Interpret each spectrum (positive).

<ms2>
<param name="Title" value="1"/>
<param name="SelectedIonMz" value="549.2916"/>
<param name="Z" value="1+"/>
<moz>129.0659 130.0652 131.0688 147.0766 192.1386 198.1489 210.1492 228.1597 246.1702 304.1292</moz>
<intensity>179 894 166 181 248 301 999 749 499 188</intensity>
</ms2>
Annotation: Fragments with one fitting formula: 147.0766 C5H11N2O3+, 130.0652 C9H8N+, 129.0659 C5H9N2O2+. Formula candidates: C27H41N4O8+ (score 0.11, explains 90%). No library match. tR 120 s.

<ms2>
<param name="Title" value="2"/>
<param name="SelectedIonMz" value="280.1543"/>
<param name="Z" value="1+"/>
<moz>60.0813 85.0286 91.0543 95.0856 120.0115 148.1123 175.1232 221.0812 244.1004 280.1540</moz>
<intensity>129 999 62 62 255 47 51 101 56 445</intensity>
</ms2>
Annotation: Neutral losses: C3H9N to 221.0812. Ion formula probably C15H22NO4+. tR 120 s.

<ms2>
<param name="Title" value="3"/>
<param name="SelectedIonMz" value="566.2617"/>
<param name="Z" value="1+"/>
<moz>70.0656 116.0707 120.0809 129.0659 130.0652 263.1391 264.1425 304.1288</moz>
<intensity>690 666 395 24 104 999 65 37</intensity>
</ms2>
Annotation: Peaks explained: 263.1391 C14H19N2O3+, 116.0707 C5H10NO2+, 70.0656 C4H8N+. Ion formula probably C29H36N5O7+. tR 121 s.

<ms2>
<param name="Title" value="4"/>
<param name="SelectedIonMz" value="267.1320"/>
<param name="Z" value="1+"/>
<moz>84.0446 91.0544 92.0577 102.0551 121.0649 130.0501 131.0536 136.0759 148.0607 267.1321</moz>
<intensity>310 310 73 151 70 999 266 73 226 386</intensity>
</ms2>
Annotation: Peaks explained: 148.0607 C5H10NO4+, 130.0501 C5H8NO3+, 91.0544 C7H7+, 84.0446 C4H6NO+. [M+Na]+ of C11H20N2O4; a weak lead is isocaproylglutamine, CC(C)CCC(=O)NC(CCC(N)=O)C(=O)O or something close to it. tR 121 s.
Chance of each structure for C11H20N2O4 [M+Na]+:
  hexanoylglutamine, CCCCCC(=O)NC(CCC(N)=O)C(=O)O 11%
  isocaproylglutamine, CC(C)CCC(=O)NC(CCC(N)=O)C(=O)O 5%
  something else 84%

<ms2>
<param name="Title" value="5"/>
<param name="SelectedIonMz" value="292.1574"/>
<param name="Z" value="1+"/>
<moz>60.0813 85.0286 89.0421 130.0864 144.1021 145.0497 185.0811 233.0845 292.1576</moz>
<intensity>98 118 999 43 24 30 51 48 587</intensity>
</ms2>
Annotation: Ion formula probably C13H26NO4S+. A better scan would help confirm this. tR 121 s.

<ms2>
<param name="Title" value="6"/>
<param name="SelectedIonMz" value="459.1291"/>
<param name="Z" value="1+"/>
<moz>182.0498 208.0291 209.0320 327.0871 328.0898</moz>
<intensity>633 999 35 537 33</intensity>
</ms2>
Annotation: Neutral losses: C5H8O4 to 327.0871. [M+H]+ of C16H22N6O8S, probably CSc1nc(NC(=O)NC(C(=O)O)C(C)O)c2ncn(C3OC(CO)C(O)C3O)c2n1. Likely class: Purine nucleosides. tR 121 s.
Chance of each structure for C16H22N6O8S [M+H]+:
  CSc1nc(NC(=O)NC(C(=O)O)C(C)O)c2ncn(C3OC(CO)C(O)C3O)c2n1 74%
  something else 26%

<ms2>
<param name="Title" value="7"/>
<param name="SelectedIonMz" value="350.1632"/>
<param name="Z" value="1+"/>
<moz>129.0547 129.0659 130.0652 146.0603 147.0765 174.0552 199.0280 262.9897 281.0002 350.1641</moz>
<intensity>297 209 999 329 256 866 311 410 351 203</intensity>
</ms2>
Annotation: Fragments with one fitting formula: 147.0765 C5H11N2O3+, 130.0652 C9H8N+, 129.0547 C6H9O3+. Formula: undetermined. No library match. tR 122 s.

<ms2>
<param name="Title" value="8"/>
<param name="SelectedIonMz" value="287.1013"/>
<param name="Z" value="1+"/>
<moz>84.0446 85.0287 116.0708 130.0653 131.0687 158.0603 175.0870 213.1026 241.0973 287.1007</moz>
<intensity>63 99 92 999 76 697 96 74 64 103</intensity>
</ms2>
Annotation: Formula candidates: C15H15N2O4+ (score 0.61, explains 81%). Top candidate: [M+H]+ of C15H14N2O4. Under C15H15N2O4+: fragments: 213.1026 C13H13N2O+, 175.0870 C10H11N2O+, 158.0603 C10H8NO+, 130.0653 C9H8N+, 116.0708 C5H10NO2+, 85.0287 C4H5O2+. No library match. tR 122 s.

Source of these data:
Source: Homo sapiens
Acquired on: Q Exactive
Material: urine
Extract: methanol
Clinical group: healthy
Method: C18 positive ESI, Q Exactive
Data set: Amerindians UrbanizationGradient
